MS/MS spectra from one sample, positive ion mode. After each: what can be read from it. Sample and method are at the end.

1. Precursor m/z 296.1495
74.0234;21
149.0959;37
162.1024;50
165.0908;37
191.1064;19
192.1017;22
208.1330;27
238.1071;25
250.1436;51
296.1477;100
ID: Likely formula C15H21NO5 ([M+H]+, ion C15H22NO5+). Confidence 0.87. Elutes at 181 s.
Annotated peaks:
74.0234 C2H4NO2+
149.0959 C10H13O+
165.0908 C10H13O2+
191.1064 C12H15O2+
192.1017 C11H14NO2+
208.1330 C12H18NO2+ (C3H4O3 lost)
238.1071 C12H16NO4+ (C3H6O lost)
250.1436 C14H20NO3+ (CH2O2 lost)
296.1477 precursor

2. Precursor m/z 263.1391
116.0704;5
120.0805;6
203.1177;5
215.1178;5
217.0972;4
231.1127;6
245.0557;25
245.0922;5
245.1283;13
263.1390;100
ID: Likely formula C14H18N2O3 ([M+H]+, ion C14H19N2O3+). A better scan would help confirm this. Confidence 0.85. Elutes at 172 s.
Annotated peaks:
116.0704 C5H10NO2+
120.0805 C8H10N+
203.1177 C12H15N2O+ (C2H4O2 lost)
215.1178 C13H15N2O+ (CH4O2 lost)
217.0972 C12H13N2O2+ (C2H6O lost)
231.1127 C13H15N2O2+ (CH4O lost)
245.1283 C14H17N2O2+ (H2O lost)
263.1390 precursor

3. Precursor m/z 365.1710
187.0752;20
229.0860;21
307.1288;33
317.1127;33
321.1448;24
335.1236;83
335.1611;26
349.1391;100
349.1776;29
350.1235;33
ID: The ion is C18H25N2O6+. A better scan would help confirm this. Confidence 0.95. Elutes at 199 s.
Annotated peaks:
187.0752 C12H11O2+
229.0860 C14H13O3+
307.1288 C15H19N2O5+ (C3H6O lost)
317.1127 C16H17N2O5+ (C2H8O lost)
321.1448 C16H21N2O5+ (C2H4O lost)
335.1236 C16H19N2O6+ (C2H6 lost)
349.1391 C17H21N2O6+ (CH4 lost)

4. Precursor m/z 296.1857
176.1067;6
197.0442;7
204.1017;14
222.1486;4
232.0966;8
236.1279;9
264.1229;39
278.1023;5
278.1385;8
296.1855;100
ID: No confident match or formula. Elutes at 201 s.

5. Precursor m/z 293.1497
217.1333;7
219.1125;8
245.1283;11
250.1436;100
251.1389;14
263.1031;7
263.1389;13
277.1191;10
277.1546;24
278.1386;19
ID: Likely calcium adduct ion: CaC9H25N4O4+. Confidence 0.60. Elutes at 184 s.

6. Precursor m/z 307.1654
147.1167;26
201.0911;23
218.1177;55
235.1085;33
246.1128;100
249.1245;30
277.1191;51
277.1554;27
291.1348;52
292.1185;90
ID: Likely calcium adduct ion: CaC10H27N4O4+. Confidence 0.58. Elutes at 215 s.

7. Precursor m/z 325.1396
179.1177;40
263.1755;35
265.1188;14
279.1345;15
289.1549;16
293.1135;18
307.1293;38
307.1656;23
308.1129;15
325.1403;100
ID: The ion is C15H21N2O6+. A better scan would help confirm this. Confidence 0.93. Elutes at 181 s.
Annotated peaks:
179.1177 C10H15N2O+
265.1188 C13H17N2O4+ (C2H4O2 lost)
293.1135 C14H17N2O5+ (CH4O lost)
307.1293 C15H19N2O5+ (H2O lost)
308.1129 C15H18NO6+ (NH3 lost)
325.1403 precursor

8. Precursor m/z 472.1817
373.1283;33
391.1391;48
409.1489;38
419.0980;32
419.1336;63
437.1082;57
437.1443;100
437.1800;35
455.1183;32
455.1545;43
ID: Neutral losses: NH3 to 455.1545, H2O + NH3 to 437.1443. Elutes at 224 s.

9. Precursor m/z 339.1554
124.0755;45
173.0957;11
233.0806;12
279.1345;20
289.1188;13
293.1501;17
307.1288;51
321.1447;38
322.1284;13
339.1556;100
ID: Best ion formula, uncertain: C16H23N2O6+. Confidence 0.65. Elutes at 226 s.
Annotated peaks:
124.0755 C7H10NO+
173.0957 C12H13O+
233.0806 C13H13O4+
279.1345 C14H19N2O4+ (C2H4O2 lost)
289.1188 C15H17N2O4+ (CH6O2 lost)
293.1501 C15H21N2O4+ (CH2O2 lost)
307.1288 C15H19N2O5+ (CH4O lost)
321.1447 C16H21N2O5+ (H2O lost)
322.1284 C16H20NO6+ (NH3 lost)
339.1556 precursor

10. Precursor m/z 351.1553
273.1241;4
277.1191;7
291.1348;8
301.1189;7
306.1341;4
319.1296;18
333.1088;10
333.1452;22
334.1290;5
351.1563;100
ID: The ion is C17H23N2O6+. Elutes at 187 s.

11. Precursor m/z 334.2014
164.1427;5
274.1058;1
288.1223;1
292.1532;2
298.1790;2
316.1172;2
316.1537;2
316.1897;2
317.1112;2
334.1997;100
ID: Likely formula C19H27NO4 ([M+H]+, ion C19H28NO4+). Confidence 0.87. Elutes at 175 s.
Possible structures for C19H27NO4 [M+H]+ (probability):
Drotebanol, COc1ccc2c(c1OC)C13CCN(C)C(C2)C1(O)CCC(O)C3 10%
none of these 90%
Annotated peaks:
164.1427 C11H18N+
292.1532 C16H22NO4+ (C3H6 lost)
298.1790 C19H24NO2+ (2 H2O lost)
316.1897 C19H26NO3+ (H2O lost)
334.1997 precursor

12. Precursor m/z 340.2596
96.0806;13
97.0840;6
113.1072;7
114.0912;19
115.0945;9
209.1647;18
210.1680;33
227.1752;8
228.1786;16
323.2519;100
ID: The ion is C18H34N3O3+. A better scan would help confirm this. Much of the strong signal is not assigned to this ion. Elutes at 200 s.

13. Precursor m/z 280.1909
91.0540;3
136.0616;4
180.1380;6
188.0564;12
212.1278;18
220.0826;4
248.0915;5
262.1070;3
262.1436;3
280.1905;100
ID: Best ion formula, uncertain: C16H26NO3+. A better scan would help confirm this. Elutes at 182 s.

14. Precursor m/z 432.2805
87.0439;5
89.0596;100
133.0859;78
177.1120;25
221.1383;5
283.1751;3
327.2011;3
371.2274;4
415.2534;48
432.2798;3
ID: Likely Nonaethylene glycol, OCCOCCOCCOCCOCCOCCOCCOCCOCCO (C18H38O10, [M+NH4]+). Class: Organooxygen compounds. Confidence 0.88. Elutes at 208 s.
Possible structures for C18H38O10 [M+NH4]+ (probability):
Nonaethylene glycol, OCCOCCOCCOCCOCCOCCOCCOCCOCCO 88%
none of these 12%
Annotated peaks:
87.0439 C4H7O2+
89.0596 C4H9O2+
133.0859 C6H13O3+
177.1120 C8H17O4+
221.1383 C10H21O5+
415.2534 C18H39O10+ (NH3 lost)
432.2798 precursor

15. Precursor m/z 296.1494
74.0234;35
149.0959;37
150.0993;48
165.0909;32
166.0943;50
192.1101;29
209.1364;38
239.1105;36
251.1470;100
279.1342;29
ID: The ion is C15H22NO5+. A better scan would help confirm this. Much of the strong signal is not assigned to this ion. Elutes at 182 s.

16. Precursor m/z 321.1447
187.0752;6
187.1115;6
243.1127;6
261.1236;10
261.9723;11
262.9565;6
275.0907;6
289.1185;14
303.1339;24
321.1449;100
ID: Best ion formula, uncertain: C16H21N2O5+. Confidence 0.58. Elutes at 198 s.
Possible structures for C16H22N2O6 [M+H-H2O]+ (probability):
Pyriferine b, C=C1CCC(OC)C(=O)C1=C(O)C1(C)NC(=O)CCC(N)C(=O)O1 19%
none of these 81%
Annotated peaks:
187.0752 C12H11O2+
187.1115 C13H15O+
243.1127 C14H15N2O2+ (C2H6O3 lost)
261.1236 C14H17N2O3+ (C2H4O2 lost)
275.0907 C15H15O5+ (CH6N2 lost)
289.1185 C15H17N2O4+ (CH4O lost)
303.1339 C16H19N2O4+ (H2O lost)
321.1449 precursor

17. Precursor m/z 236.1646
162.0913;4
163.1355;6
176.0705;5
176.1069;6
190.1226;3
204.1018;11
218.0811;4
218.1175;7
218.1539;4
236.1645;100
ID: Likely formula C14H21NO2 ([M+H]+, ion C14H22NO2+). Confidence 0.85. Elutes at 169 s.
Annotated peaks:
162.0913 C10H12NO+ (C4H10O lost)
163.1355 C11H17N+•
176.1069 C11H14NO+ (C3H8O lost)
190.1226 C12H16NO+ (C2H6O lost)
218.1539 C14H20NO+ (H2O lost)
236.1645 precursor

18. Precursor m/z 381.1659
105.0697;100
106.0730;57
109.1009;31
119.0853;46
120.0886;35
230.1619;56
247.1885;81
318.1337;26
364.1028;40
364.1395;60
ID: Best ion formula, uncertain: C18H25N2O7+. Confidence 0.53. Elutes at 190 s.
Annotated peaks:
105.0697 C8H9+
109.1009 C8H13+
119.0853 C9H11+
318.1337 C17H20NO5+ (CH5NO2 lost)
364.1395 C18H22NO7+ (NH3 lost)

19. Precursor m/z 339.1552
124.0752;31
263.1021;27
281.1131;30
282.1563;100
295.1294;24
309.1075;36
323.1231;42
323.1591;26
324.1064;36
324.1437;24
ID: Best ion formula, uncertain: C16H23N2O6+. Confidence 0.54. Elutes at 180 s.
Possible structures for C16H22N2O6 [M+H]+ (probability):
Aziridyl benzoquinone, COCCOC1=C(N2CC2)C(=O)C(OCCOC)=C(N2CC2)C1=O 37%
none of these 63%
Annotated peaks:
124.0752 C7H10NO+
263.1021 C13H15N2O4+ (C3H8O2 lost)
281.1131 C13H17N2O5+ (C3H6O lost)
282.1563 C14H22N2O4+•
295.1294 C14H19N2O5+ (C2H4O lost)
309.1075 C14H17N2O6+ (C2H6 lost)
323.1231 C15H19N2O6+ (CH4 lost)

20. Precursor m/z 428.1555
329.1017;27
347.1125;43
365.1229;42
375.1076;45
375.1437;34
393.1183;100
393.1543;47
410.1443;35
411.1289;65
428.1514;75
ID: Neutral losses: NH3 to 411.1289, H2O to 410.1443, H2O + NH3 to 393.1183. Elutes at 199 s.

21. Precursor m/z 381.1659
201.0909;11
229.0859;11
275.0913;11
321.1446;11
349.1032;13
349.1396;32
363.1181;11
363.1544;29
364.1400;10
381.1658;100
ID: Likely formula C18H24N2O7 ([M+H]+, ion C18H25N2O7+). A better scan would help confirm this. Confidence 0.83. Elutes at 222 s.
Annotated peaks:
201.0909 C13H13O2+
229.0859 C14H13O3+
275.0913 C15H15O5+
321.1446 C16H21N2O5+ (C2H4O2 lost)
349.1396 C17H21N2O6+ (CH4O lost)
363.1544 C18H23N2O6+ (H2O lost)
381.1658 precursor

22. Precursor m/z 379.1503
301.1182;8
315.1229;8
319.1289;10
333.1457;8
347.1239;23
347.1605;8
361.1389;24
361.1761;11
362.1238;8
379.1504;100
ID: Best ion formula, uncertain: C18H23N2O7+. Confidence 0.75. Elutes at 204 s.
Annotated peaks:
301.1182 C16H17N2O4+ (C2H6O3 lost)
319.1289 C16H19N2O5+ (C2H4O2 lost)
347.1239 C17H19N2O6+ (CH4O lost)
361.1389 C18H21N2O6+ (H2O lost)
362.1238 C18H20NO7+ (NH3 lost)
379.1504 precursor

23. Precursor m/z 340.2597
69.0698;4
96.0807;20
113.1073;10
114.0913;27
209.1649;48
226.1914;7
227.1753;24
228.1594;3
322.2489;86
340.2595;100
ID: Likely O=C1CCCCCNC(=O)CCCCCNC(=O)CCCCCN1 (C18H33N3O3, [M+H]+). Class: Lactams. Confidence 0.75. Elutes at 199 s.
Possible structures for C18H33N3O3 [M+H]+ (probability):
O=C1CCCCCNC(=O)CCCCCNC(=O)CCCCCN1 75%
none of these 25%
Annotated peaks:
69.0698 C5H9+
96.0807 C6H10N+
113.1073 C6H13N2+
114.0913 C6H12NO+
209.1649 C12H21N2O+
226.1914 C12H24N3O+
227.1753 C12H23N2O2+
322.2489 C18H32N3O2+ (H2O lost)
340.2595 precursor

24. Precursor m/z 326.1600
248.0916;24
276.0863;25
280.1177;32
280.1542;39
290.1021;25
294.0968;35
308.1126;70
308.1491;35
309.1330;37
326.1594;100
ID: Likely formula C16H23NO6 ([M+H]+, ion C16H24NO6+). Confidence 0.90. Elutes at 217 s.
Annotated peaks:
248.0916 C13H14NO4+ (C3H10O2 lost)
280.1177 C14H18NO5+ (C2H6O lost)
280.1542 C15H22NO4+ (CH2O2 lost)
308.1491 C16H22NO5+ (H2O lost)
309.1330 C16H21O6+ (NH3 lost)
326.1594 precursor

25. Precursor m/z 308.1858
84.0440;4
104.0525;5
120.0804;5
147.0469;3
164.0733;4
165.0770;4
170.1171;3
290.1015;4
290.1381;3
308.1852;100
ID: Best ion formula, uncertain: C17H26NO4+. Elutes at 172 s.

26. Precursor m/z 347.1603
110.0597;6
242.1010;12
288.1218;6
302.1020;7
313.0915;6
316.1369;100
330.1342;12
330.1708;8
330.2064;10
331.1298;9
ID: The ion is C18H23N2O5+. A better scan would help confirm this. Much of the strong signal is not assigned to this ion. Elutes at 194 s.

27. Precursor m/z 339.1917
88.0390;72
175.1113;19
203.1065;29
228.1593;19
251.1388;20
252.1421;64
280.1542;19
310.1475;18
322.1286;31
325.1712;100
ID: Best ion formula, uncertain: C17H27N2O5+. A better scan would help confirm this. Much of the strong signal is not assigned to this ion. Elutes at 213 s.

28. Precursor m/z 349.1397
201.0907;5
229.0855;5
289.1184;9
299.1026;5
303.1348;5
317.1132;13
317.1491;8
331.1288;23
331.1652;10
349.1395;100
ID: Likely formula C17H20N2O6 ([M+H]+, ion C17H21N2O6+). Confidence 0.81. Elutes at 182 s.
Annotated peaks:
201.0907 C13H13O2+
229.0855 C14H13O3+
289.1184 C15H17N2O4+ (C2H4O2 lost)
299.1026 C16H15N2O4+ (CH6O2 lost)
317.1132 C16H17N2O5+ (CH4O lost)
331.1288 C17H19N2O5+ (H2O lost)
349.1395 precursor

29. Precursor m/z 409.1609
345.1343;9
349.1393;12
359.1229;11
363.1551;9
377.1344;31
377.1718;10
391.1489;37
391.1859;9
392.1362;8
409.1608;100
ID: Likely formula C19H24N2O8 ([M+H]+, ion C19H25N2O8+). Confidence 0.74. Elutes at 210 s.
Annotated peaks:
349.1393 C17H21N2O6+ (C2H4O2 lost)
359.1229 C18H19N2O6+ (CH6O2 lost)
363.1551 C18H23N2O6+ (CH2O2 lost)
377.1344 C18H21N2O7+ (CH4O lost)
391.1489 C19H23N2O7+ (H2O lost)
409.1608 precursor

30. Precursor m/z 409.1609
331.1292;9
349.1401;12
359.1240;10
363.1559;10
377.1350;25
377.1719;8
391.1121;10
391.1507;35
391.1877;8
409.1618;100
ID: Likely formula C19H24N2O8 ([M+H]+, ion C19H25N2O8+). Elutes at 198 s.

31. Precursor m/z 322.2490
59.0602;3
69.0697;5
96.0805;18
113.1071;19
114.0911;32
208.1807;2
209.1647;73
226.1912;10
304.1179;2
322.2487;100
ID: Best ion formula, uncertain: C18H32N3O2+. Confidence 0.83. Elutes at 200 s.
Annotated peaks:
59.0602 C2H7N2+
69.0697 C5H9+
96.0805 C6H10N+
113.1071 C6H13N2+
114.0911 C6H12NO+
209.1647 C12H21N2O+
226.1912 C12H24N3O+ (C6H8O lost)
322.2487 precursor

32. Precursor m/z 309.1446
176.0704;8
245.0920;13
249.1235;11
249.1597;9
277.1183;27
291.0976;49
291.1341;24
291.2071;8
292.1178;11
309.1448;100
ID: Likely formula C15H20N2O5 ([M+H]+, ion C15H21N2O5+). Confidence 0.80. Elutes at 190 s.
Annotated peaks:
176.0704 C10H10NO2+
245.0920 C13H13N2O3+ (C2H8O2 lost)
249.1235 C13H17N2O3+ (C2H4O2 lost)
277.1183 C14H17N2O4+ (CH4O lost)
291.1341 C15H19N2O4+ (H2O lost)
292.1178 C15H18NO5+ (NH3 lost)
309.1448 precursor

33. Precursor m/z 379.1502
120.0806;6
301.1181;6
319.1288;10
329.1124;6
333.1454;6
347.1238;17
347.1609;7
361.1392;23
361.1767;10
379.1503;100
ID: The ion is C18H23N2O7+. A better scan would help confirm this. Confidence 0.96. Elutes at 185 s.
Annotated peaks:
120.0806 C8H10N+
301.1181 C16H17N2O4+ (C2H6O3 lost)
319.1288 C16H19N2O5+ (C2H4O2 lost)
329.1124 C17H17N2O5+ (CH6O2 lost)
347.1238 C17H19N2O6+ (CH4O lost)
361.1392 C18H21N2O6+ (H2O lost)
379.1503 precursor

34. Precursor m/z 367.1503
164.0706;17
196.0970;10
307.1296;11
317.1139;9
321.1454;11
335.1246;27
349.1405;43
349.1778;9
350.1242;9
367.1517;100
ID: Neutral losses: CH4O to 335.1246, CH2O2 to 321.1454, C2H4O2 to 307.1296, C8H13NO5 to 164.0706. Elutes at 181 s.

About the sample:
Acquired on: Orbitrap Fusion Lumos
Method: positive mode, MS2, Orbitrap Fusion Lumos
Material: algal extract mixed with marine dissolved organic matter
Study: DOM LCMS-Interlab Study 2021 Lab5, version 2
